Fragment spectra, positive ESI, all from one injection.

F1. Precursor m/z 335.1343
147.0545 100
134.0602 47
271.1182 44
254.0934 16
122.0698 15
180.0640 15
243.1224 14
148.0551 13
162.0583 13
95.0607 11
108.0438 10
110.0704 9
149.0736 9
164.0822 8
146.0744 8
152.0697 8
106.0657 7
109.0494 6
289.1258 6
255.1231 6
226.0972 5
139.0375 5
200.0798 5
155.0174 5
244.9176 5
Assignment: Likely formula C15H18N4O5 ([M+H]+, ion C15H19N4O5+). Confidence 0.72. It comes off at 0.9 min.
Assigned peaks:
95.0607: C5H7N2+
106.0657: C7H8N+
108.0438: C6H6NO+
109.0494: C3H9O4+
110.0704: C5H8N3+
134.0602: C8H8NO+
147.0545: C8H7N2O+
152.0697: C8H10NO2+
164.0822: C8H10N3O+
180.0640: C7H8N4O2+•
226.0972: C13H12N3O+
271.1182: C14H15N4O2+

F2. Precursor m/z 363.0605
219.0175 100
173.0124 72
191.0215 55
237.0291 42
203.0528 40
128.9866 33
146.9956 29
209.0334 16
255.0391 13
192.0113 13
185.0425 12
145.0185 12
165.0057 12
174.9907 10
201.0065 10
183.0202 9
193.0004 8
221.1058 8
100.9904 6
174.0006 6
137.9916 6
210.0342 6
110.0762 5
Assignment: Likely metal adduct ion. Confidence 0.80. It comes off at 0.9 min.

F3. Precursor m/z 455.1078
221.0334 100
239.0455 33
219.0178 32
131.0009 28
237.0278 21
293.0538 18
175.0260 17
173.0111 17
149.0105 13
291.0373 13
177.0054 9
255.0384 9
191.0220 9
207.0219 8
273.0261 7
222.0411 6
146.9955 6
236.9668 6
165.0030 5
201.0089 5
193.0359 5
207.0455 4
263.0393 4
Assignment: Mass differences fit C6H10O5 to 293.0538, C12H20O10 to 131.0009. Formula: undetermined. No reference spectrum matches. It comes off at 1.0 min.

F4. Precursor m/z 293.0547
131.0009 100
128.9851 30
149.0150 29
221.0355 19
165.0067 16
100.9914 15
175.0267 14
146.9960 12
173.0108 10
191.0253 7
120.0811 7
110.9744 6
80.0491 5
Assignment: Mass differences fit C6H10O4 to 146.9960, C6H10O5 to 131.0009. Small ions: 80.0491 C5H6N+. Formula: undetermined. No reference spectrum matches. It comes off at 1.0 min.

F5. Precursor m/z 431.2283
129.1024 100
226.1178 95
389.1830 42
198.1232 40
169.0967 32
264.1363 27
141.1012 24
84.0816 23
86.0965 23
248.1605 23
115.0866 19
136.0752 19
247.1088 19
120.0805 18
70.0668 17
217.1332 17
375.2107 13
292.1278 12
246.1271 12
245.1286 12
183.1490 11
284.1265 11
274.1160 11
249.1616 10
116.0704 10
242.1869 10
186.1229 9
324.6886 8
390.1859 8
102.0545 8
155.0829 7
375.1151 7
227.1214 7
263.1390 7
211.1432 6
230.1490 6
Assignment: Small ions: 129.1024 C6H13N2O+, 120.0805 C8H10N+, 116.0704 C5H10NO2+, 115.0866 C5H11N2O+, 102.0545 C4H8NO2+, 86.0965 C5H12N+. Tentative formulas, best first: C19H33N6NaO2P+ (84% of fragment height). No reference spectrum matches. It comes off at 3.8 min.

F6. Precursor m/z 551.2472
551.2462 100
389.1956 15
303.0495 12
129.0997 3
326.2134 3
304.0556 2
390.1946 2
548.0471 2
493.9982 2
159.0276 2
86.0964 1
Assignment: Likely formula C26H40O11 ([M+Na]+, ion C26H40NaO11+). Confidence 0.82. It comes off at 4.1 min.
Assigned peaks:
303.0495: C15H11O7+
389.1956: C22H29O6+
551.2462: C26H40NaO11+ (precursor)

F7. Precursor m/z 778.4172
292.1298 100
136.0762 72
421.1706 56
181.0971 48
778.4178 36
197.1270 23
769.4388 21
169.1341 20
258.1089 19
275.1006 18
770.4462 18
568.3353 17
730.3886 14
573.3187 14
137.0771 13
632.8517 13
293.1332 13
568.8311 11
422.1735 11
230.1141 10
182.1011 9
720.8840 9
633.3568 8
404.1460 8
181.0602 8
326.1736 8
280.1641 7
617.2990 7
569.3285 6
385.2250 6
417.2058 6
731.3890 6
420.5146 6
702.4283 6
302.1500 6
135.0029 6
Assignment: Small ions: 169.1341 C9H17N2O+, 136.0762 C8H10NO+. Formula: undetermined. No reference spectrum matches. It comes off at 4.5 min.

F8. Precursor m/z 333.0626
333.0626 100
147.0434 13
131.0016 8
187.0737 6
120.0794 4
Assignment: Likely Sulfadimethoxine, COc1cc(NS(=O)(=O)c2ccc(N)cc2)nc(OC)n1 (C12H14N4O4S, [M+Na]+). Class: Benzene and substituted derivatives. Another ion of the same compound would help confirm this. Confidence 0.74. It comes off at 4.6 min.
Assigned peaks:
147.0434: C9H7O2+
187.0737: C10H12NaO2+
333.0626: C12H14N4NaO4S+ (precursor)

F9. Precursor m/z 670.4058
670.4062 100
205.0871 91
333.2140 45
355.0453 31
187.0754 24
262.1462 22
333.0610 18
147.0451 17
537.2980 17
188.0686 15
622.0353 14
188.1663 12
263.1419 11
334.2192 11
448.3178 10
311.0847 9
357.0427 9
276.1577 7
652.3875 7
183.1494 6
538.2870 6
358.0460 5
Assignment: Best ion formula, uncertain: C37H56N3O8+. Confidence 0.59. It comes off at 4.6 min.
Assigned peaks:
183.1494: C10H19N2O+
187.0754: C12H11O2+
262.1462: C18H18N2+•
333.0610: C16H13O8+
355.0453: C18H11O8+
448.3178: C25H42N3O4+
670.4062: C37H56N3O8+ (precursor)

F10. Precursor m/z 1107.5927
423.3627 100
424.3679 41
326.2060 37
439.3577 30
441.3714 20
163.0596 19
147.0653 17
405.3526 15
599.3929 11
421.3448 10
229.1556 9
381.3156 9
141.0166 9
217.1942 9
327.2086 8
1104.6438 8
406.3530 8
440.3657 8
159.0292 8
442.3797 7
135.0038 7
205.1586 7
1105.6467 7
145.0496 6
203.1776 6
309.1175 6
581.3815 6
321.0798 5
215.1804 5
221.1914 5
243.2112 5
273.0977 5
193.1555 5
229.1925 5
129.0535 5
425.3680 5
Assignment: Best ion formula, uncertain: C54H91O23+. Confidence 0.85. It comes off at 4.9 min.
Ranked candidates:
Siamenoside I, CC(CCC(OC1OC(COC2OC(CO)C(O)C(O)C2O)C(O)C(O)C1OC1OC(CO)C(O)C(O)C1O)C(C)(C)O)C1CCC2(C)C3CC=C4C(CCC(OC5OC(CO)C(O)C(O)C5O)C4(C)C)C3(C)C(O)CC12C as [M+H-H2O]+ 0.05
Mogroside IV, CC(CCC(OC1OC(CO)C(O)C(O)C1OC1OC(CO)C(O)C(O)C1O)C(C)(C)O)C1CCC2(C)C3CC=C4C(CCC(OC5OC(COC6OC(CO)C(O)C(O)C6O)C(O)C(O)C5O)C4(C)C)C3(C)C(O)CC12C as [M+H-H2O]+ 0.04
CC(=CCCC(CO)C1CCC2(C)C3CCC4C(C)(C)C(OC5OC(COC6OC(CO)C(O)C(O)C6O)C(O)C(O)C5O)CCC45CC35CCC12C)COC1OC(COC2OC(CO)C(O)C(O)C2O)C(O)C(O)C1O as [M+H]+ 0.03
other 0.88
Assigned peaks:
145.0496: C6H9O4+
147.0653: C6H11O4+
159.0292: C6H7O5+
163.0596: C6H11O5+
205.1586: C14H21O+
217.1942: C16H25+
243.2112: C18H27+
273.0977: C12H17O7+
309.1175: C12H21O9+
381.3156: C27H41O+
405.3526: C30H45+
421.3448: C30H45O+
423.3627: C30H47O+
439.3577: C30H47O2+
441.3714: C30H49O2+

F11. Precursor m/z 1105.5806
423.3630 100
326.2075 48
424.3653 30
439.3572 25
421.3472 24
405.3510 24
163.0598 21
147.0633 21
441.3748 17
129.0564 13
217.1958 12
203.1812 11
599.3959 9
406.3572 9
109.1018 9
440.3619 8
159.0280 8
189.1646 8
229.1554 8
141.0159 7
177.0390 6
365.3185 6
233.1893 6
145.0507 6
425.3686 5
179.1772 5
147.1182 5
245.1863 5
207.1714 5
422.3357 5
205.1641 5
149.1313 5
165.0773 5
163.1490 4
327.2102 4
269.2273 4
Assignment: [M+H]+ of C54H88O23; a weak lead is CC1OC(OC2C(OC3C(OC4C(OC5CCC6(C)C(CCC7(C)C6CC=C6C8CC(C)(C)CC(O)C8(C)CCC67C)C5(C)CO)OC(C(=O)O)C(O)C4O)OC(CO)C(O)C3O)OC(CO)C(O)C2O)C(O)C(O)C1O or something close to it. Confidence 0.52. It comes off at 4.9 min.
Ranked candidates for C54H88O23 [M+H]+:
Primulic acid, CC1OC(OC2C(OC3CCC4(C)C(CCC5(C)C4CC=C4C6CC(C)(C)CCC6(CO)C(O)CC45C)C3(C)C)OC(C(=O)O)C(OC3OC(COC4OC(CO)C(O)C(O)C4O)C(O)C(O)C3O)C2O)C(O)C(O)C1O 0.09
CC1OC(OC2C(OC3OC(CO)C(O)C(O)C3OC3OC(CO)C(O)C(O)C3O)OC(C(=O)OC3CCC4(C)C(CCC5(C)C4CC=C4C6CC(C)(C)CCC6(CO)C(O)CC45C)C3(C)C)C(O)C2O)C(O)C(O)C1O 0.07
CC1OC(OC2C(OC3C(OC4C(OC5CCC6(C)C(CCC7(C)C6CC=C6C8CC(C)(C)CC(O)C8(C)CCC67C)C5(C)CO)OC(C(=O)O)C(O)C4O)OC(CO)C(O)C3O)OC(CO)C(O)C2O)C(O)C(O)C1O 0.05
Comploside II, CC1OC(OC2C(OC3C(OC4CCC5(C)C(CCC6(C)C5CC=C5C7CC(C)(C)CC(OC8OC(CO)C(O)C(O)C8O)C7(C)CCC56C)C4(C)CO)OC(C(=O)O)C(O)C3O)OC(CO)C(O)C2O)C(O)C(O)C1O 0.05
other 0.74
Assigned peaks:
109.1018: C8H13+
159.0280: C6H7O5+
163.0598: C6H11O5+
163.1490: C12H19+
177.0390: C6H9O6+
189.1646: C14H21+
217.1958: C16H25+
233.1893: C16H25O+
269.2273: C20H29+
326.2075: C18H30O5+•
405.3510: C30H45+
421.3472: C30H45O+
423.3630: C30H47O+
439.3572: C30H47O2+

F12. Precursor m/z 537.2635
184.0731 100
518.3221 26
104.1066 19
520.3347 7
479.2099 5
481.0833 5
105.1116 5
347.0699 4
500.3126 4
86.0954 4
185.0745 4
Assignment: Small ions: 104.1066 C5H14NO+. Tentative formulas, best first: C27H41N2O7S+ (51% of fragment height). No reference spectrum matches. It comes off at 5.9 min.

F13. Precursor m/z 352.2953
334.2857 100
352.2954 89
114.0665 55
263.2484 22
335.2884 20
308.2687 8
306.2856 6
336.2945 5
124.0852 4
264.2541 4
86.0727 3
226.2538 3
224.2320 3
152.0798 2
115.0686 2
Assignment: Likely formula C20H37N3O2 ([M+H]+, ion C20H38N3O2+). Confidence 0.82. It comes off at 7.0 min.
Assigned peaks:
114.0665: C4H8N3O+
263.2484: C17H31N2+
308.2687: C18H34N3O+
334.2857: C20H36N3O+
352.2954: C20H38N3O2+ (precursor)

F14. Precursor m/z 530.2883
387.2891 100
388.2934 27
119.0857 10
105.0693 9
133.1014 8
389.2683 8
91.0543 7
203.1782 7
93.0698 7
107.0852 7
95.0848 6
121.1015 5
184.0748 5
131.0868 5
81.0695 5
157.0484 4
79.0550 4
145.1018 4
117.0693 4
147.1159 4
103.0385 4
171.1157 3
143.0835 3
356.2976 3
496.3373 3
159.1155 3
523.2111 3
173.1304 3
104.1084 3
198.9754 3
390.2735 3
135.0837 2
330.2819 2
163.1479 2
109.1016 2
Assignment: Best ion formula, uncertain: C26H45NO8P+. Confidence 0.87. It comes off at 7.1 min.
Assigned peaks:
79.0550: C6H7+
81.0695: C6H9+
91.0543: C7H7+
93.0698: C7H9+
95.0848: C7H11+
105.0693: C8H9+
107.0852: C8H11+
117.0693: C9H9+
119.0857: C9H11+
121.1015: C9H13+
133.1014: C10H13+
145.1018: C11H13+
184.0748: C12H10NO+
387.2891: C25H39O3+
389.2683: C24H37O4+

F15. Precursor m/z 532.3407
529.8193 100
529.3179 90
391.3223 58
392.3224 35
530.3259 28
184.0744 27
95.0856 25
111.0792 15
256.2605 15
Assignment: Best ion formula, uncertain: C27H51NO7P+. It comes off at 7.6 min.

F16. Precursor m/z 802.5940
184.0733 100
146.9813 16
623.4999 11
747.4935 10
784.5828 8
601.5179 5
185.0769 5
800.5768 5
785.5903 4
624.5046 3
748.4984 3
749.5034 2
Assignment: Likely formula C44H84NO9P ([M+H]+, ion C44H85NO9P+). Confidence 0.89. It comes off at 8.3 min.
Assigned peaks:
184.0733: C5H15NO4P+
601.5179: C39H69O4+
623.4999: C34H72O7P+
784.5828: C44H83NO8P+

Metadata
Source given for the study: food metagenome
Mass spectrometer: maXis
Study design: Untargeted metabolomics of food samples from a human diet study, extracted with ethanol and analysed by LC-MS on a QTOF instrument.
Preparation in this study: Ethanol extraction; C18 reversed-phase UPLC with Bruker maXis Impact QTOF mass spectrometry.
Sample metadata: method: C18 RP-UPLC, Bruker maXis Impact QTOF; material: food; extract: ethanol
Data set: ONR - Human Diet - QTOF
Keywords: food
